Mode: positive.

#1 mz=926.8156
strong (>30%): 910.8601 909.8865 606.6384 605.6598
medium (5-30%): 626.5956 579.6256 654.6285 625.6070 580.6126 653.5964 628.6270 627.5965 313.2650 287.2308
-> The ion is C59H108NO6+. A better scan would help confirm this. Retention 4268 s.

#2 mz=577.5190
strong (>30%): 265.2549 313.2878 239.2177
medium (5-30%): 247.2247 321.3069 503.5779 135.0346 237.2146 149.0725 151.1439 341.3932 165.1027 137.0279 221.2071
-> Best ion formula, uncertain: C37H69O4+. Retention 4289 s.

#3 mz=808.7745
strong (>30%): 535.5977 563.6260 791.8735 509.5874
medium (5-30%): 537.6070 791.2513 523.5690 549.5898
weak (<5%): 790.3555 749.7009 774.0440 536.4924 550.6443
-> Best ion formula, uncertain: C51H102NO5+. A better scan would help confirm this. Retention 4298 s.

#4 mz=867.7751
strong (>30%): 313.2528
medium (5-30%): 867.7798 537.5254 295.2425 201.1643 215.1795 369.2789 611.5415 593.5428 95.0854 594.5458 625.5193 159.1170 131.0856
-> By mass alone: 159.1170 C12H15+, 131.0856 C10H11+, 95.0854 C7H11+. Retention 4298 s.

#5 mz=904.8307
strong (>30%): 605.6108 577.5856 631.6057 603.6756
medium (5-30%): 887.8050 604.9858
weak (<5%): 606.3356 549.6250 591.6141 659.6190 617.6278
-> Best ion formula, uncertain: C57H110NO6+. A better scan would help confirm this. Retention 4305 s.
Assigned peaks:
- 887.8050 C57H107O6+ loss of NH3
- 631.6057 C42H79O3+

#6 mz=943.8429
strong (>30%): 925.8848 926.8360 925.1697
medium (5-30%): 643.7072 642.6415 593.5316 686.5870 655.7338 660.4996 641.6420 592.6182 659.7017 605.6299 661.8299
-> Best ion formula, uncertain: C59H111N2O6+. Another ion of the same compound would help confirm this. Retention 4278 s.

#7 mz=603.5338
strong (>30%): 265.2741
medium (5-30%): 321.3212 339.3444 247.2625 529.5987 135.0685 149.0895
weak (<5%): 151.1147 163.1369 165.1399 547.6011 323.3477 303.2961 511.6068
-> The ion is C39H71O4+. A better scan would help confirm this. Retention 4269 s.

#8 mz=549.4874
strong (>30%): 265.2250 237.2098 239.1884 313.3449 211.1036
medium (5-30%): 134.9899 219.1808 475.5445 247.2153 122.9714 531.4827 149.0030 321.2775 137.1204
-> The ion is C35H65O4+. A better scan would help confirm this. Retention 4303 s.

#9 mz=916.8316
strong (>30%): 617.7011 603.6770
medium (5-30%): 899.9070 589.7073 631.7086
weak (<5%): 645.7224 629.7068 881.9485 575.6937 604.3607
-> Best ion formula, uncertain: C58H110NO6+. A better scan would help confirm this. Retention 4291 s.

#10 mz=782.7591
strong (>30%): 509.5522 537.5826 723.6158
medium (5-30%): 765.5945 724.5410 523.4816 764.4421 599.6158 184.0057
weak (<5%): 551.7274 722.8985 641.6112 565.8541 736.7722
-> Best ion formula, uncertain: C49H100NO5+. Retention 4301 s.

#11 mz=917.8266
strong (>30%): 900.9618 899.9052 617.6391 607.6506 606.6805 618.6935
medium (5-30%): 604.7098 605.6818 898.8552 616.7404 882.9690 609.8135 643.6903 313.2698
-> Best ion formula, uncertain: C57H109N2O6+. A better scan would help confirm this. Retention 4269 s.

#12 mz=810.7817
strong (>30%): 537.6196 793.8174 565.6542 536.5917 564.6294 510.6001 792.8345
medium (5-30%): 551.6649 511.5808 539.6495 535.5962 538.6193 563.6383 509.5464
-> Best ion formula, uncertain: C51H102NO5+. What was isolated is the M+2 isotope of that ion. Retention 4302 s.

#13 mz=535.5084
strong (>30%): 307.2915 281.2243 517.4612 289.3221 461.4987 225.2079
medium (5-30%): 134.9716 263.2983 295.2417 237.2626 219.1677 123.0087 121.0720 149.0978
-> Unknown. Retention 4260 s.

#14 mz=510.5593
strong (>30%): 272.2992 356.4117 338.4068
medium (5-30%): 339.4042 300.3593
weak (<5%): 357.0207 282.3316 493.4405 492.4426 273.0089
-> The ion is C34H72NO+. A better scan would help confirm this. Much of the strong signal is not assigned to this ion. Retention 4286 s.

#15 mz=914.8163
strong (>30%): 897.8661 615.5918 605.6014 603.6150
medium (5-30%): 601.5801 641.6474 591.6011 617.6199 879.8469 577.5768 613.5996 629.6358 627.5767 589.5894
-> Best ion formula, uncertain: C58H108NO6+. A better scan would help confirm this. Retention 4267 s.

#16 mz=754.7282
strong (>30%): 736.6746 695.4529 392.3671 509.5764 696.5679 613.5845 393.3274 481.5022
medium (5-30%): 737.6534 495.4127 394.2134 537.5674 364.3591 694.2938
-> Best ion formula, uncertain: C47H96NO5+. A better scan would help confirm this. Retention 4262 s.

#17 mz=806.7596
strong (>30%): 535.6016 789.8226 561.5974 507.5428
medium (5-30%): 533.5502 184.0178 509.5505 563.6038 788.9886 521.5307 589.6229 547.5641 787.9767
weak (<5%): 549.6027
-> Best ion formula, uncertain: C51H100NO5+. Retention 4261 s.

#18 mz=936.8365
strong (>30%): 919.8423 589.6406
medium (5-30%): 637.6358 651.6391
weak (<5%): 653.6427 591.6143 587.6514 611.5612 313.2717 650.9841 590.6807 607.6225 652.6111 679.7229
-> Best ion formula, uncertain: C61H110NO5+. A better scan would help confirm this. Retention 4298 s.

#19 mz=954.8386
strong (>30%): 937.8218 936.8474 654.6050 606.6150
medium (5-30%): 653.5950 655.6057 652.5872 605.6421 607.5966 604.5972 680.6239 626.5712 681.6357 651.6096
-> Best ion formula, uncertain: C61H110NO6+. What was isolated is the M+2 isotope of that ion. Retention 4266 s.

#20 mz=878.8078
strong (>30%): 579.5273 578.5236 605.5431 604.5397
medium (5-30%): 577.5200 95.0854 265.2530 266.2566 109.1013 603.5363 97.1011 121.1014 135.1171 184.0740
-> By mass alone: 135.1171 C10H15+, 121.1014 C9H13+, 109.1013 C8H13+, 97.1011 C7H13+, 95.0854 C7H11+. Retention 4265 s.

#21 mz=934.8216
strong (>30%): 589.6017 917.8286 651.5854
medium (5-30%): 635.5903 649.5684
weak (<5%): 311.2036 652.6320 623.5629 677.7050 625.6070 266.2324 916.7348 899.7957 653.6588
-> Best ion formula, uncertain: C61H108NO5+. A better scan would help confirm this. Retention 4284 s.

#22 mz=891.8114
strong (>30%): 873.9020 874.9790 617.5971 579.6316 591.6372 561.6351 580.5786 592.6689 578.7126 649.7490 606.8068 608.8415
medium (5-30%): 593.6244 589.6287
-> Best ion formula, uncertain: C55H107N2O6+. Another ion of the same compound would help confirm this. Retention 4268 s.

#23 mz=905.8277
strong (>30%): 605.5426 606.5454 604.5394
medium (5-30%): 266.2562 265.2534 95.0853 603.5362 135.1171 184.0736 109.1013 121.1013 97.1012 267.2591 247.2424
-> Best ion formula, uncertain: C56H109N2O6+. Another ion of the same compound would help confirm this. Retention 4274 s.
Assigned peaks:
- 606.5454 C38H72NO4+
- 603.5362 C39H71O4+
- 265.2534 C18H33O+
- 247.2424 C18H31+
- 135.1171 C10H15+
- 121.1013 C9H13+
- 109.1013 C8H13+
- 97.1012 C7H13+
- 95.0853 C7H11+

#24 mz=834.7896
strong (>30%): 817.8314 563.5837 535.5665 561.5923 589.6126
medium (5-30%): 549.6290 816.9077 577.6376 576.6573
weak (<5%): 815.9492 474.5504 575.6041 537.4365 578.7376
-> Best ion formula, uncertain: C53H104NO5+. A better scan would help confirm this. Retention 4299 s.

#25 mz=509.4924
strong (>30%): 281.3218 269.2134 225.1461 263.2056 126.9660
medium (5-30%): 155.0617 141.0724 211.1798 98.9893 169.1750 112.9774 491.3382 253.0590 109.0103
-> Best ion formula, uncertain: C33H65O3+. A better scan would help confirm this. Much of the strong signal is not assigned to this ion. Retention 4301 s.

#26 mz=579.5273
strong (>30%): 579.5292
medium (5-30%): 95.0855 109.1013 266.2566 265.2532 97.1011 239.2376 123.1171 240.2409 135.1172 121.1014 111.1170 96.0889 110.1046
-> By mass alone: 135.1172 C10H15+, 123.1171 C9H15+, 121.1014 C9H13+, 111.1170 C8H15+, 109.1013 C8H13+, 97.1011 C7H13+, 95.0855 C7H11+. Retention 4275 s.

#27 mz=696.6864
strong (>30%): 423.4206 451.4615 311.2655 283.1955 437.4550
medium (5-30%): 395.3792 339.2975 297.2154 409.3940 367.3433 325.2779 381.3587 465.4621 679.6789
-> Best ion formula, uncertain: C44H90NO4+. Retention 4259 s.

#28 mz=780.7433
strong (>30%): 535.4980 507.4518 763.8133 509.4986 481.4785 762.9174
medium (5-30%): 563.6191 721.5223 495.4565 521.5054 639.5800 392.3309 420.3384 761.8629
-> Best ion formula, uncertain: C49H98NO5+. Retention 4258 s.

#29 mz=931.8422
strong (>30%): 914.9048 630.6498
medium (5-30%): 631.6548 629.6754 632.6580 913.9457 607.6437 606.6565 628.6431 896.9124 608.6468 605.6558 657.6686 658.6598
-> Best ion formula, uncertain: C58H111N2O6+. Another ion of the same compound would help confirm this. Retention 4294 s.

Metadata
Organism: Homo sapiens
Mass spectrometer: LTQ Orbitrap Velos
Material: Calu-3 2B4 cells
Time: 18 hours
Method: lipidomics, positive mode
Treatment: mock infection
Title: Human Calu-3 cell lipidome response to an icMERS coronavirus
